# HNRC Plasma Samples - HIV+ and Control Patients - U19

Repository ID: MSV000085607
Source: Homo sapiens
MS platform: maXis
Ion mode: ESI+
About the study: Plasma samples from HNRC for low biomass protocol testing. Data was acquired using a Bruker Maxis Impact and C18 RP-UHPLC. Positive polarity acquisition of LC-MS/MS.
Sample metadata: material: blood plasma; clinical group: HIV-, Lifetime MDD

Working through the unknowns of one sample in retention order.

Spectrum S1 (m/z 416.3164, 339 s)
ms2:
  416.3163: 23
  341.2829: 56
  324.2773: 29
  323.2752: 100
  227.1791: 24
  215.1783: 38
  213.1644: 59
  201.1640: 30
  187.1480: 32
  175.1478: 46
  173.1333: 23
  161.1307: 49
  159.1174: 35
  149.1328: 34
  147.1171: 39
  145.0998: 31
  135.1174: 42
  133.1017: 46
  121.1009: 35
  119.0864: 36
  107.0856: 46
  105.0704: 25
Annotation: The ion is C26H42NO3+.
Peak formulas, by exact mass: m/z 105.0704 C8H9+; m/z 107.0856 C8H11+; m/z 119.0864 C9H11+; m/z 121.1009 C9H13+; m/z 133.1017 C10H13+; m/z 135.1174 C10H15+; m/z 147.1171 C11H15+; m/z 149.1328 C11H17+; m/z 159.1174 C12H15+; m/z 173.1333 C13H17+; m/z 175.1478 C13H19+; m/z 187.1480 C14H19+; m/z 201.1640 C15H21+; m/z 213.1644 C16H21+; m/z 215.1783 C16H23+; m/z 227.1791 C17H23+; m/z 341.2829 C24H37O+ (loss of C2H5NO2); m/z 416.3163 precursor

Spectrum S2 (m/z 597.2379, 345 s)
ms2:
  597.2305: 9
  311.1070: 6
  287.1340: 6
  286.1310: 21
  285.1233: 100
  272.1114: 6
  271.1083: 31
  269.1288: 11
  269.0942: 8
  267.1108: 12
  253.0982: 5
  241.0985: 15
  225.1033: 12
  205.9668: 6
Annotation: Best ion formula, uncertain: C33H33N4O7+.
Peak formulas, by exact mass: m/z 225.1033 C14H13N2O+; m/z 253.0982 C15H13N2O2+; m/z 267.1108 C13H17NO5+•; m/z 269.1288 C16H17N2O2+; m/z 271.1083 C15H15N2O3+; m/z 285.1233 C16H17N2O3+; m/z 286.1310 C16H18N2O3+•; m/z 311.1070 C22H15O2+; m/z 597.2305 precursor

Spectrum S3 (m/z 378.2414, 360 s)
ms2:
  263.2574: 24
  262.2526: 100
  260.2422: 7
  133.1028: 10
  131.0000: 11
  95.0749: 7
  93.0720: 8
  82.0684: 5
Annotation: Best ion formula, uncertain: C18H37NO5P+. A better scan would help confirm this.

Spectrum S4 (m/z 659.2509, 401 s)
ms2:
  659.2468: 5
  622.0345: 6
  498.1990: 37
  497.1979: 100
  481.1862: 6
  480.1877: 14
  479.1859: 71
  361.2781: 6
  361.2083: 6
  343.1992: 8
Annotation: Losses from the precursor: C6H10O5 to 497.1979, C6H12O6 to 479.1859.

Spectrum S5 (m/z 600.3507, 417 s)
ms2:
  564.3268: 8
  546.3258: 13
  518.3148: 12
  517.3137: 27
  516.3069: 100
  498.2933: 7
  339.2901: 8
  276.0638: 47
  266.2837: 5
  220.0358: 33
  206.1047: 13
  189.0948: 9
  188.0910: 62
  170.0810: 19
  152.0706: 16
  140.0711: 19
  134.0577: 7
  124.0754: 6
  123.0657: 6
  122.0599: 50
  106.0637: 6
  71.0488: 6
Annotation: By mass alone: 152.0706 C8H10NO2+, 140.0711 C7H10NO2+, 122.0599 C7H8NO+.

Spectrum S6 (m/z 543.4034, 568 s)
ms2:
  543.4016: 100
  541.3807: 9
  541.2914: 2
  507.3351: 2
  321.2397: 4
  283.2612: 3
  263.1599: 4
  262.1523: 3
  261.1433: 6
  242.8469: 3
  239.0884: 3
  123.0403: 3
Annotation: Best ion formula, uncertain: C32H56NaO5+. A better scan would help confirm this.

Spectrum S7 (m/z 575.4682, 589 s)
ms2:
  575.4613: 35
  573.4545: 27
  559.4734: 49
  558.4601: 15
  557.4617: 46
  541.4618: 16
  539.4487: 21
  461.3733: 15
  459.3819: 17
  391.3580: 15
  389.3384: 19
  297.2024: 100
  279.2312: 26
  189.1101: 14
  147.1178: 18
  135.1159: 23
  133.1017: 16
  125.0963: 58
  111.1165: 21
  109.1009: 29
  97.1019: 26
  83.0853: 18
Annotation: Best ion formula, uncertain: C36H63O5+.

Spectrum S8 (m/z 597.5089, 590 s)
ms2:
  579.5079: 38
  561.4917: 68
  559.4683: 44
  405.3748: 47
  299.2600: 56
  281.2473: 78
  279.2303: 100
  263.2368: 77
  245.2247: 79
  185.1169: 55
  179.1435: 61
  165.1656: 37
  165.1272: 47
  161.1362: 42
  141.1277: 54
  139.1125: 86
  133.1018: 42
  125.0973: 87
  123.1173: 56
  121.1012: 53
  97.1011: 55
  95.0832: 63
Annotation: Best ion formula, uncertain: C36H69O6+.

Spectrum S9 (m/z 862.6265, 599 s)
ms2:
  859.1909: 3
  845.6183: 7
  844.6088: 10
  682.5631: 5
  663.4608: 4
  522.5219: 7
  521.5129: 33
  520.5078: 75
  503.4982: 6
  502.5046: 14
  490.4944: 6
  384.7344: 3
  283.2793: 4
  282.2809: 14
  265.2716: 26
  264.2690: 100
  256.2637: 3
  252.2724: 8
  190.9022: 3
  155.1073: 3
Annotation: Best ion formula, uncertain: C46H88NO13+. The call may need more than this one scan.
Peak formulas, by exact mass: m/z 264.2690 C18H34N+; m/z 520.5078 C34H66NO2+; m/z 522.5219 C34H68NO2+; m/z 682.5631 C40H76NO7+

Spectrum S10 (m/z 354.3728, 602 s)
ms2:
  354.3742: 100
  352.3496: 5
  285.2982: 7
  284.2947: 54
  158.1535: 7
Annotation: Likely formula C23H47NO ([M+H]+, ion C23H48NO+).
Peak formulas, by exact mass: m/z 158.1535 C9H20NO+; m/z 284.2947 C18H38NO+ (loss of C5H10); m/z 354.3742 precursor
Possible structures for C23H47NO [M+H]+ (probability): amylamine-C18:0, CCCCCCCCCCCCCCCCCC(=O)NCCCCC (0.22); N-(3-methylbutyl)octadecanamide, CCCCCCCCCCCCCCCCCC(=O)NCCC(C)C (0.08); N-pentan-3-yloctadecanamide, CCCCCCCCCCCCCCCCCC(=O)NC(CC)CC (0.05); not listed (0.65)

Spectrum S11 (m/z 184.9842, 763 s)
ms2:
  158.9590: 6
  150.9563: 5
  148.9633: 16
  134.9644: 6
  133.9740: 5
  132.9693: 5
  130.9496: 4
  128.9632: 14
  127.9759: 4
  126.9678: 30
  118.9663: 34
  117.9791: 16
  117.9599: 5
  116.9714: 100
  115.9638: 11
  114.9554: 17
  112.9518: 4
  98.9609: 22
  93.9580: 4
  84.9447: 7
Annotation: Reads as inorganic or metal-containing ion.

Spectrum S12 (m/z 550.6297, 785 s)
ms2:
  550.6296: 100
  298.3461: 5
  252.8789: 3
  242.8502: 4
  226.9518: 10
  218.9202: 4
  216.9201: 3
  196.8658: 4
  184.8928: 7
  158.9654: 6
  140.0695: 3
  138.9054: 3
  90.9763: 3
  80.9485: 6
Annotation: Reads as inorganic or metal-containing ion.

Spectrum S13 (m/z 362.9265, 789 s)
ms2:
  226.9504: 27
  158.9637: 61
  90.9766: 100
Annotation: Reads as inorganic or metal-containing ion.
